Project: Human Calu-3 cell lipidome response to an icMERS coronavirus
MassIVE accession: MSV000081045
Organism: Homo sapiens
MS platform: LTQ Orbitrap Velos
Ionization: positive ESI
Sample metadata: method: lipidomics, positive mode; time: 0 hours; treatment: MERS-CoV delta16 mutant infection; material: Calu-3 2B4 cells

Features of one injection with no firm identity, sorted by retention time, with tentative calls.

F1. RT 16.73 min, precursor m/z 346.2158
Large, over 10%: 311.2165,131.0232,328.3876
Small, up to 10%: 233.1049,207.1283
Ion formula probably C24H28NO+. This scan alone may not settle the call. Some main peaks are unassigned, so the spectrum may be mixed.

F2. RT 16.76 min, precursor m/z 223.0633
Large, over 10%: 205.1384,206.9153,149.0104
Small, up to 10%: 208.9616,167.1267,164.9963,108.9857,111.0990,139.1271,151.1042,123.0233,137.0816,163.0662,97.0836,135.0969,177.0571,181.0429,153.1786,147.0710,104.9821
Reads as siloxane background ion. This scan alone may not settle the call.

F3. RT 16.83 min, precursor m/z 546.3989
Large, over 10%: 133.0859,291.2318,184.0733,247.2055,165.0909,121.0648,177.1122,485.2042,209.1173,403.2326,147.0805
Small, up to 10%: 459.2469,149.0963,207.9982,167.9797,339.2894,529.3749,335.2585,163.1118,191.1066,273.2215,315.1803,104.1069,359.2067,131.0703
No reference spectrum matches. No formula scored well. Fragments with one fitting formula: 163.1118 C11H15O+, 149.0963 C10H13O+, 133.0859 C6H13O3+, 121.0648 C8H9O+. Commonly read as 133.0859 (polyethylene glycol unit), though other structures fit.

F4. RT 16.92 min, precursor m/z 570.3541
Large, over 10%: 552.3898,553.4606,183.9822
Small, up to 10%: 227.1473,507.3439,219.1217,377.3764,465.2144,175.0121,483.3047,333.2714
Ion formula C30H53NO7P+; adduct and structure open. This scan alone may not settle the call. Some main peaks are unassigned, so the spectrum may be mixed.

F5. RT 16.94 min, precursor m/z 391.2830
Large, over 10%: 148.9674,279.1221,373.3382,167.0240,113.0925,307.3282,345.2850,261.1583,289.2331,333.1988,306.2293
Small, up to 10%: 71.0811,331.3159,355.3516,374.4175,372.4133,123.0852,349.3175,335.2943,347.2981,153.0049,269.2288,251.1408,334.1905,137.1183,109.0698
Ion formula probably C24H39O4+. Some main peaks are unassigned, so the spectrum may be mixed.

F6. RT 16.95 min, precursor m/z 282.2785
Large, over 10%: 282.2792 [precursor],247.2422 [C18H31+ (loss of H2O + NH3)],265.2528 [C18H33O+ (loss of NH3)],97.1010 [C7H13+],135.1169 [C10H15+]
Small, up to 10%: 149.1326 [C11H17+],111.1168 [C8H15+],114.0913 [C6H12NO+],128.1070 [C7H14NO+],95.0854 [C7H11+],109.1010 [C8H13+],163.1484,121.1012 [C9H13+],177.1640,142.1229 [C8H16NO+],100.0755 [C5H10NO+],111.0804 [C7H11O+],156.1384 [C9H18NO+],123.1169 [C9H15+],125.0961 [C8H13O+],198.1853 [C12H24NO+ (loss of C6H12)],139.1119 [C9H15O+],191.1795,170.1540 [C10H20NO+],184.1696 [C11H22NO+ (loss of C7H14)],212.2009 [C13H26NO+ (loss of C5H10)],153.1275 [C10H17O+],226.2169 [C14H28NO+ (loss of C4H8)],137.1326 [C10H17+],125.1326 [C9H17+],97.0645 [C6H9O+],107.0854 [C8H11+],151.1482 [C11H19+],165.1637 [C12H21+],167.1434 [C11H19O+],264.2690 [C18H34N+ (loss of H2O)]
Tentatively the lipid FA 18:1 amide (C18H35NO, [M+H]+).

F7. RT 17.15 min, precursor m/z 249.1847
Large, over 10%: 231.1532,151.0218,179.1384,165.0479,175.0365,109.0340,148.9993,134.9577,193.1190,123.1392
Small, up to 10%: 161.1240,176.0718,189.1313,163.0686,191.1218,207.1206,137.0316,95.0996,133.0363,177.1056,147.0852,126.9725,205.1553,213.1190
Ion formula C16H25O2+; adduct and structure open. This scan alone may not settle the call. Some main peaks are unassigned, so the spectrum may be mixed.

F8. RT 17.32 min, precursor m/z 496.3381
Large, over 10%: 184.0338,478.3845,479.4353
Ion formula probably C24H51NO7P+. This scan alone may not settle the call. Some main peaks are unassigned, so the spectrum may be mixed.

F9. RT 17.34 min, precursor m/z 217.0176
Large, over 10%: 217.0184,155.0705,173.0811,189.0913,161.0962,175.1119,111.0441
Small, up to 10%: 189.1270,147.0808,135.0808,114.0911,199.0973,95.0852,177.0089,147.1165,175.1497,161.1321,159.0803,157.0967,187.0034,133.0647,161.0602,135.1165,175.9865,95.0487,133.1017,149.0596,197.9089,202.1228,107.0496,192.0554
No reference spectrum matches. No formula scored well. Fragments with one fitting formula: 111.0441 C6H7O2+.

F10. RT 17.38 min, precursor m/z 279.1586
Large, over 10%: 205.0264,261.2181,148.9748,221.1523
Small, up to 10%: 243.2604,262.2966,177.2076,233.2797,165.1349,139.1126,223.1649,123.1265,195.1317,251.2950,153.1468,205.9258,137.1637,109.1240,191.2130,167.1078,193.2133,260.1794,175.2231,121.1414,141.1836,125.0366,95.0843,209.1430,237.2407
Ion formula C16H23O4+; adduct and structure open. This scan alone may not settle the call. Some main peaks are unassigned, so the spectrum may be mixed.

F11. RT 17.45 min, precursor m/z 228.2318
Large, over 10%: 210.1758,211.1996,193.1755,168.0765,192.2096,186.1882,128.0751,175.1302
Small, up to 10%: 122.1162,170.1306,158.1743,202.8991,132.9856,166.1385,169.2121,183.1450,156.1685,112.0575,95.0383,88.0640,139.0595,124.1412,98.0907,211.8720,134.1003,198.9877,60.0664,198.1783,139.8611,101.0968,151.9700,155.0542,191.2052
Ion formula probably C14H30NO+. This scan alone may not settle the call. Some main peaks are unassigned, so the spectrum may be mixed.

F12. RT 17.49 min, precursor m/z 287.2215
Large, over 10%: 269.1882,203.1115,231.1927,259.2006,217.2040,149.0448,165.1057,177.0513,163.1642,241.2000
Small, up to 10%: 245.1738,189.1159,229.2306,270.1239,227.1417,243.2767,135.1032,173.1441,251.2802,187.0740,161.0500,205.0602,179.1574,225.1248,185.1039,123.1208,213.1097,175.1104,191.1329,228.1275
Ion formula probably C16H31O4+. This scan alone may not settle the call. Some main peaks are unassigned, so the spectrum may be mixed.

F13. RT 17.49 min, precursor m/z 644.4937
Large, over 10%: 133.0860 [C6H13O3+],177.1128 [C8H17O4+],117.0908 [C6H13O2+]
Small, up to 10%: 128.9535,131.0693,534.7969,519.1920,550.1111,384.7576,428.7680,130.9090
Ion formula probably C32H70NO11+. This scan alone may not settle the call.
Candidates for C32H66O11 [M+NH4]+, with the chance of each: CCCCCCCCCCCCOCCOCCOCCOCCOCCOCCOCCOCCOCCOCCO 0.36; other 0.64

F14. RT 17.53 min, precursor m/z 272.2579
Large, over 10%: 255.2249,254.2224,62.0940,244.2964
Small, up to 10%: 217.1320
Ion formula probably C16H34NO2+. Some main peaks are unassigned, so the spectrum may be mixed.

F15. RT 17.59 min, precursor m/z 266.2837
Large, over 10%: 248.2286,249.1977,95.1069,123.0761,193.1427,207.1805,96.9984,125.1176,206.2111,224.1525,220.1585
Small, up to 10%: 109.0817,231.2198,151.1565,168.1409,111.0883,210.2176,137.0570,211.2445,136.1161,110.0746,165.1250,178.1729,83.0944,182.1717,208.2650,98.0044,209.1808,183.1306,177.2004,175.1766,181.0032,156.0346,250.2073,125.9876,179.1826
Ion formula probably C18H36N+. Some main peaks are unassigned, so the spectrum may be mixed.

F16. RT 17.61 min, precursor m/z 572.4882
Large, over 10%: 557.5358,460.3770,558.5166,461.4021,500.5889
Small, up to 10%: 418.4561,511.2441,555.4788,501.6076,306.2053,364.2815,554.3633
Ion formula probably C33H66NO6+. This scan alone may not settle the call.
